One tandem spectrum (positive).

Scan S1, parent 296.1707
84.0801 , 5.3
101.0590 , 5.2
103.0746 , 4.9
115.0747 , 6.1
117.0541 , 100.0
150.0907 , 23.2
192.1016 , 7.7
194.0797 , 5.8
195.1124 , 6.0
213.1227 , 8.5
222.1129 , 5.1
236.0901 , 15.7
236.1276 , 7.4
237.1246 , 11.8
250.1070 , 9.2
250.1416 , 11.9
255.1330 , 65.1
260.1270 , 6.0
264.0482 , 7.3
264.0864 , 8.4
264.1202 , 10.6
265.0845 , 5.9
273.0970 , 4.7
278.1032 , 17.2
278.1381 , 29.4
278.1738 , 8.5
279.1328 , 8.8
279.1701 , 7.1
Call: By mass alone: 117.0541 C5H9O3+, 115.0747 C6H11O2+, 101.0590 C5H9O2+, 84.0801 C5H10N+. Observed at 3.6 min.

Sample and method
Source given for the study: environmental samples
Mass spectrometer: LTQ Orbitrap Elite
This injection: site: Tijuana River; latitude and longitude as deposited: 32.55 N, 117.08 W; method: LC-MS/MS positive mode, LTQ Orbitrap Elite; material: seawater or river water; extract: PPL solid-phase extraction; setting: river water (Tijuana River)
Data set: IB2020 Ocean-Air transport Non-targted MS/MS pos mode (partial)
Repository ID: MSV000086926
